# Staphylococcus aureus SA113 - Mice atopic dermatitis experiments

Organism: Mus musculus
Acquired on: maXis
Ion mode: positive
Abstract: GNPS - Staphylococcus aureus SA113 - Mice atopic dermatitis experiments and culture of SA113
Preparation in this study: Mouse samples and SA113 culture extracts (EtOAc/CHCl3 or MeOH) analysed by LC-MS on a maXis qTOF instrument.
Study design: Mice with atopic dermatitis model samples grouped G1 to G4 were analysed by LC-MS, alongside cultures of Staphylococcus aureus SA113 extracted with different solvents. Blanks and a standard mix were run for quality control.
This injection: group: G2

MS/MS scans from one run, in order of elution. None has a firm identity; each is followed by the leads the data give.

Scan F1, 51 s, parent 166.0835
166.0854 [1000] (C9H12NO2+ (precursor)) / 120.0797 [754] (C8H10N+) / 121.0826 [52] / 149.0568 [33]
131.0472 [33] / 103.0547 [23]
Annotation: Composition C9H12NO2+; not identified further.
Ranked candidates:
- Cinnamic acid, O=C(O)C=Cc1ccccc1 as [M+NH4]+, p=0.30
- Phenylalanine, NC(Cc1ccccc1)C(=O)O as [M+H]+, p=0.08
- other, p=0.62

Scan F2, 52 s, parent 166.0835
166.0850 [1000] (C9H12NO2+ (precursor)) / 120.0798 [789] (C8H10N+) / 121.0842 [65] / 149.0559 [43]
131.0502 [19]
Annotation: Composition C9H12NO2+; not identified further.
Ranked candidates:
- Cinnamic acid, O=C(O)C=Cc1ccccc1 as [M+NH4]+, p=0.30
- Phenylalanine, NC(Cc1ccccc1)C(=O)O as [M+H]+, p=0.08
- other, p=0.62

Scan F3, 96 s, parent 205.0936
188.0692 [1000] (C11H10NO2+) / 205.0952 [383] (C11H13N2O2+ (precursor)) / 189.0727 [191] / 159.0918 [99] (C10H11N2+)
146.0702 [51] / 107.0836 [44] / 188.1172 [30] / 187.0856 [29]
99.0719 [22] / 171.1018 [22]
Annotation: Likely formula C11H12N2O2 ([M+H]+, ion C11H13N2O2+).
Ranked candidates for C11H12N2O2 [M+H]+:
- 2-(1H-indol-3-ylmethylamino)acetic acid, O=C(O)CNCc1c[nH]c2ccccc12, p=0.13
- Tryptophan, NC(Cc1c[nH]c2ccccc12)C(=O)O, p=0.05
- other, p=0.82

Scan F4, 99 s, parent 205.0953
188.0698 [1000] (C11H10NO2+) / 205.0957 [465] (C11H13N2O2+ (precursor)) / 189.0741 [133] / 159.0896 [94]
170.0567 [55] / 146.0604 [51] (C9H8NO+) / 130.9991 [25] / 118.0527 [23]
141.0934 [21] / 188.0289 [21]
Annotation: [M+H]+ of C11H12N2O2, probably Tryptophan, NC(Cc1c[nH]c2ccccc12)C(=O)O. Class: Indoles and derivatives. A better scan would help confirm this.
Ranked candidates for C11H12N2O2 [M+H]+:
- Tryptophan, NC(Cc1c[nH]c2ccccc12)C(=O)O, p=0.79
- other, p=0.21

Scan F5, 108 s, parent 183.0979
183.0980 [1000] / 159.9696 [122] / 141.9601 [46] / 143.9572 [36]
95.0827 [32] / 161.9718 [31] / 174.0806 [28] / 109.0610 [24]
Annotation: Likely inorganic or metal-containing ion. A better scan would help confirm this.

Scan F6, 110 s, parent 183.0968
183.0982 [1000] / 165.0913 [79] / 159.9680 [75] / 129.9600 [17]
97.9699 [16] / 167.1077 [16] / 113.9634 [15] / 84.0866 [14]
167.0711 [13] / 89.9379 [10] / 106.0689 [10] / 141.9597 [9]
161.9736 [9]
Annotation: Best ion formula, uncertain: C8H16NaO3+. A better scan would help confirm this.

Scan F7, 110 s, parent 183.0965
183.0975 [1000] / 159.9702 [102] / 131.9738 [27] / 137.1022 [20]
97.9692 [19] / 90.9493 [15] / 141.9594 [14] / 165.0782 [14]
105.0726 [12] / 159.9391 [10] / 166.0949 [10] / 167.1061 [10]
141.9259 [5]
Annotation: Likely inorganic or metal-containing ion.

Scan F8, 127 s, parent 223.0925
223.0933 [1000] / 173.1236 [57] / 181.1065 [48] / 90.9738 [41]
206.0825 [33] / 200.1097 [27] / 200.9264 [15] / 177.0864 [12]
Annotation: Composition C10H16NaO4+; not identified further. This ion alone may not settle the call.

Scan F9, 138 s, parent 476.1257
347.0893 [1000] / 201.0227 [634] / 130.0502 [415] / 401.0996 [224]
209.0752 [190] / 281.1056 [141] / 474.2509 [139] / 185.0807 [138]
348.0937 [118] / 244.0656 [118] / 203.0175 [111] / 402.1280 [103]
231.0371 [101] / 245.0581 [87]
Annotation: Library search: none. No confident formula. Losses from the precursor: C2H2O3 to 402.1280, C2H5NO2 to 401.0996, C5H7NO3 to 347.0893.

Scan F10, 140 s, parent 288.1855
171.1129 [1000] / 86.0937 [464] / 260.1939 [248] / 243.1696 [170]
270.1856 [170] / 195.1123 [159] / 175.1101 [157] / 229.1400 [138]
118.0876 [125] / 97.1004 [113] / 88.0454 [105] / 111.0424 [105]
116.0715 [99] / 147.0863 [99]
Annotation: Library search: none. No confident formula. Losses from the precursor: CO to 260.1939. By mass alone: 97.1004 C7H13+.

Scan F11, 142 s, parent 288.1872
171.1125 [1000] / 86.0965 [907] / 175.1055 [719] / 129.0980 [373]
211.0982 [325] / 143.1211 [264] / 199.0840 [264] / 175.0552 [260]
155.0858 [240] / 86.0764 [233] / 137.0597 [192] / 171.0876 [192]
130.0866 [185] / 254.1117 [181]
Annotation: Composition C13H26N3O4+; not identified further. A better scan would help confirm this.

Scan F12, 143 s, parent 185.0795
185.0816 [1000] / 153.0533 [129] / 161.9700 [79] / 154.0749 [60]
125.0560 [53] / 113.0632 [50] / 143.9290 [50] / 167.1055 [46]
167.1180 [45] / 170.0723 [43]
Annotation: Composition C9H13O4+; not identified further. A better scan would help confirm this.

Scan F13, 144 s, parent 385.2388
385.2435 [1000] (C18H33N4O5+ (precursor)) / 244.1700 [377] (C16H22NO+) / 183.1446 [333] / 286.1765 [307] (C13H24N3O4+)
211.1481 [237] (C16H19+) / 241.1506 [209] (C7H21N4O5+) / 197.1307 [190] (C10H17N2O2+) / 167.0422 [155]
252.1143 [148] / 330.1290 [142] / 98.0559 [135] / 296.0303 [135]
209.0691 [129] / 287.1745 [129]
Annotation: Best ion formula, uncertain: C18H33N4O5+. The call may need more than this one scan.

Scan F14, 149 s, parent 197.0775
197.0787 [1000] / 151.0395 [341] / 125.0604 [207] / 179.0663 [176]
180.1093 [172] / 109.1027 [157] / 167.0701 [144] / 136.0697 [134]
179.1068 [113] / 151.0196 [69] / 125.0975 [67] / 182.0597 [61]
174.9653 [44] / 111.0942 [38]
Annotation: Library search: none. No confident formula. Losses from the precursor: CH2O to 167.0701. By mass alone: 109.1027 C8H13+.

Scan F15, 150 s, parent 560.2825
217.1173 [1000] / 231.0976 [248] (C9H15N2O5+) / 218.1202 [171] / 203.1036 [119] (C8H15N2O4+)
330.2043 [105] / 344.1852 [98] (C15H26N3O6+) / 232.1016 [50] / 325.1566 [43]
316.1879 [34] / 217.0727 [32] / 264.1475 [32] / 253.1262 [31]
257.1055 [30] / 326.1700 [28]
Annotation: Best ion formula, uncertain: C24H42N5O10+. A better scan would help confirm this.
Ranked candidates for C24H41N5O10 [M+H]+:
- CCC(C)C(NC(=O)C(CCC(=O)O)NC(=O)C(N)C(C)O)C(=O)N1CCCC1C(=O)NC(C(=O)O)C(C)O (in silico), p=0.08
- CC(C)CC(NC(=O)C(CCC(=O)O)NC(=O)C(N)C(C)O)C(=O)N1CCCC1C(=O)NC(C(=O)O)C(C)O (in silico), p=0.05
- other, p=0.87

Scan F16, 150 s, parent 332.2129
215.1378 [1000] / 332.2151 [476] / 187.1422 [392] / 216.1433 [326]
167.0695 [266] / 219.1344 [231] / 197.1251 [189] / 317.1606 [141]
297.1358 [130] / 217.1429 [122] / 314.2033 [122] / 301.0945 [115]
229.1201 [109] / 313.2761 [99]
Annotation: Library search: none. No confident formula. Losses from the precursor: H2O to 314.2033.

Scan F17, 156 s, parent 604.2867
604.2946 [1000] (C29H42N5O9+ (precursor)) / 227.1051 [242] / 261.1265 [154] / 360.1892 [147]
197.1255 [145] (C5H17N4O4+) / 326.1728 [117] / 385.2479 [115] / 489.2362 [101] (C24H33N4O7+)
169.1264 [78] / 169.1433 [68] / 233.1283 [65] (C13H17N2O2+) / 229.1194 [63] (C10H17N2O4+)
223.0988 [42] / 297.1157 [42]
Annotation: Best ion formula, uncertain: C29H42N5O9+. A better scan would help confirm this.
Ranked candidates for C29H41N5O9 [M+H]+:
- beta-casochemotide-1, CC(C)C(NC(=O)C1CCCN1C(=O)C(N)Cc1ccc(O)cc1)C(=O)NC(CCC(=O)O)C(=O)N1CCCC1C(=O)O, p=0.32
- other, p=0.68

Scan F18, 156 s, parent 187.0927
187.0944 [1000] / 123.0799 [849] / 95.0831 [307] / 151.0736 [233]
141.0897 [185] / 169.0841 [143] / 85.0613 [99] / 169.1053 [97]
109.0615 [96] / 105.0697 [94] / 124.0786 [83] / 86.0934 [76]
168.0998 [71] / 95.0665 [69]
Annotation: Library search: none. Tentative formulas, best first: C7H16NaO4+ 0.17. Losses from the precursor: H2O to 169.0841, 2 H2O to 151.0736, CH2O2 to 141.0897.

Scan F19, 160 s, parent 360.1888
229.1559 [1000] (C11H21N2O3+) / 229.1029 [269] / 230.1544 [242] (C15H20NO+) / 342.1950 [201]
183.1484 [171] (C10H19N2O+) / 200.1252 [140] / 135.0423 [136] / 98.0590 [127] (C5H8NO+)
104.0532 [106] (C4H10NS+) / 243.1238 [106] / 201.0960 [102] (C10H17O2S+) / 299.1562 [95]
324.0735 [92] / 211.0898 [90] (C10H15N2OS+)
Annotation: Best ion formula, uncertain: C16H30N3O4S+. A better scan would help confirm this.
Ranked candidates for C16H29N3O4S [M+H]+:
- Met-Pro-Ile, CCC(C)C(NC(=O)C1CCCN1C(=O)C(N)CCSC)C(=O)O, p=0.12
- Met-Pro-Leu, CSCCC(N)C(=O)N1CCCC1C(=O)NC(CC(C)C)C(=O)O, p=0.09
- other, p=0.79

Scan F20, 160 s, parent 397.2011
229.1563 [1000] (C11H21N2O3+) / 351.1990 [466] / 266.1122 [388] (C12H16N3O4+) / 397.2029 [246]
183.0738 [173] / 379.1981 [171] (C18H27N4O5+) / 215.1340 [142] / 226.9958 [140]
285.1325 [119] / 228.1291 [113] / 206.0481 [106] / 263.0894 [106] (C14H15O5+)
227.1708 [104] / 199.0224 [102]
Annotation: Best ion formula, uncertain: C18H29N4O6+. A better scan would help confirm this.
Ranked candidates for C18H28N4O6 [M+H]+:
- CCC(C)C(NC(=O)C1CCCN1C(=O)CNC(=O)C1CCC(=O)N1)C(=O)O (in silico), p=0.12
- CC(C)CC(NC(=O)C1CCCN1C(=O)CNC(=O)C1CCC(=O)N1)C(=O)O (in silico), p=0.03
- other, p=0.85

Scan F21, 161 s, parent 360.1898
360.1944 [1000] (C16H30N3O4S+ (precursor)) / 229.1557 [692] (C11H21N2O3+) / 230.1596 [102] / 201.1013 [86]
104.0522 [72] (C4H10NS+) / 229.0994 [62] (C10H17N2O2S+) / 243.1316 [60] / 209.0460 [32]
230.0984 [30] / 241.1404 [30] / 116.0686 [26] / 193.1524 [25]
197.1118 [24] / 115.0530 [22]
Annotation: Best ion formula, uncertain: C16H30N3O4S+. A better scan would help confirm this.
Ranked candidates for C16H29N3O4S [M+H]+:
- Met-Pro-Ile, CCC(C)C(NC(=O)C1CCCN1C(=O)C(N)CCSC)C(=O)O, p=0.12
- Met-Pro-Leu, CSCCC(N)C(=O)N1CCCC1C(=O)NC(CC(C)C)C(=O)O, p=0.09
- other, p=0.79

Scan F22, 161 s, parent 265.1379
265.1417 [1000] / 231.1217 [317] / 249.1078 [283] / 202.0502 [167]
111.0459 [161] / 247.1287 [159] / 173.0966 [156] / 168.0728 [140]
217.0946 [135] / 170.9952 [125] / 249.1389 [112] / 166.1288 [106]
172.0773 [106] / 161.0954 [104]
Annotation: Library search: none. No confident formula. Losses from the precursor: H2O to 247.1287.

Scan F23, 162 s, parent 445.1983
265.1425 [1000] (C15H21O4+) / 247.1345 [162] (C15H19O3+) / 266.1445 [156] / 193.0854 [54] (C11H13O3+)
283.1595 [43] / 235.1339 [42] (C14H19O3+) / 217.1189 [40] / 248.1314 [30]
199.1131 [23] / 229.1303 [23] / 218.1202 [22]
Annotation: Tentatively dihydrophaseic acid 4-O-glucoside, CC(C=CC1(O)C2(C)COC1(C)CC(OC1OC(CO)C(O)C(O)C1O)C2)=CC(=O)O or a related isomer (C21H32O10, [M+H]+). Class: Prenol lipids.
Ranked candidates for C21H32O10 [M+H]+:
- dihydrophaseic acid 4-O-glucoside, CC(C=CC1(O)C2(C)COC1(C)CC(OC1OC(CO)C(O)C(O)C1O)C2)=CC(=O)O, p=0.69
- CC1C2(OC3OC(CO)C(O)C(O)C3O)CC34CC(=O)OC3(CC(O)C4C)C1(C)CO2, p=0.09
- other, p=0.22

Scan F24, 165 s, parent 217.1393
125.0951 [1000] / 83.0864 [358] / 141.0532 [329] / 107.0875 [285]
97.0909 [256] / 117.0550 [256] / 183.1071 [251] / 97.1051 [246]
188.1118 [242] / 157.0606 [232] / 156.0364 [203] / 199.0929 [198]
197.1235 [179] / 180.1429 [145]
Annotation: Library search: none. No confident formula. By mass alone: 83.0864 C6H11+.

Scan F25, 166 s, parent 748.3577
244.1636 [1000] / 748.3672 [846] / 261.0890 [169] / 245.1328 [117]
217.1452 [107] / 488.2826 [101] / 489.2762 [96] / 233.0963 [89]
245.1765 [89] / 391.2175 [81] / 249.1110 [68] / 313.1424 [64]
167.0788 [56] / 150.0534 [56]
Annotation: Tentatively CSCCC(NC(=O)C(N)CCC(=O)O)C(=O)N1CCCC1C(=O)NC(Cc1ccccc1)C(=O)N1CCCC1C(=O)NC(CCCCN)C(=O)O or a related isomer (C35H53N7O9S, [M+H]+). Class: Polypeptides. A better scan would help confirm this.
Ranked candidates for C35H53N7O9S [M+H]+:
- CSCCC(NC(=O)C(N)CCC(=O)O)C(=O)N1CCCC1C(=O)NC(Cc1ccccc1)C(=O)N1CCCC1C(=O)NC(CCCCN)C(=O)O, p=0.61
- other, p=0.39

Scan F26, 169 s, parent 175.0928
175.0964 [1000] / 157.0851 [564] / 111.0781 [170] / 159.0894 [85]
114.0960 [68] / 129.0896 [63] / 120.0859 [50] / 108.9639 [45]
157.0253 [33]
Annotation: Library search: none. No confident formula. Losses from the precursor: H2O to 157.0851, CH2O2 to 129.0896, CH2O2 + H2O to 111.0781.

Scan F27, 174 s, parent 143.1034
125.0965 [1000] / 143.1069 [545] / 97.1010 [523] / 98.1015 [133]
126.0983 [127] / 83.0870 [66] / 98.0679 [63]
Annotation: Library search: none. No confident formula.

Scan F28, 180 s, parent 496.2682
351.2007 [1000] / 496.2725 [752] (C23H38N5O7+ (precursor)) / 379.1998 [598] (C18H27N4O5+) / 266.1117 [444]
183.1467 [320] / 478.2803 [140] / 211.1453 [139] (C11H19N2O2+) / 352.2086 [136] (C14H30N3O7+)
238.1164 [107] (C6H16N5O5+) / 183.0768 [101] (C8H11N2O3+) / 266.0792 [97] / 450.2722 [91] (C22H36N5O5+)
267.1205 [85] (C9H19N2O7+) / 283.1522 [85]
Annotation: Likely formula C23H37N5O7 ([M+H]+, ion C23H38N5O7+). Class: Polypeptides. A better scan would help confirm this.
Ranked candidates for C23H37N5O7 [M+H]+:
- CCC(C)C(NC(=O)C1CCCN1C(=O)CNC(=O)C1CCC(=O)N1)C(=O)NC(C(=O)O)C(C)C (in silico), p=0.12
- CC(C)CC(NC(=O)C1CCCN1C(=O)CNC(=O)C1CCC(=O)N1)C(=O)NC(C(=O)O)C(C)C (in silico), p=0.03
- other, p=0.85

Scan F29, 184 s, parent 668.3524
440.2479 [1000] / 212.1017 [933] / 229.1548 [864] (C11H21N2O3+) / 668.3604 [584] (C30H50N7O10+ (precursor))
441.2496 [205] / 367.2041 [183] / 369.2157 [125] / 383.1993 [113]
184.1010 [97] / 538.2511 [96] / 245.1177 [89] (C15H17O3+) / 266.1529 [89]
243.1410 [87] / 351.1566 [85]
Annotation: Likely formula C30H49N7O10 ([M+H]+, ion C30H50N7O10+). Class: Peptidomimetics. A better scan would help confirm this.
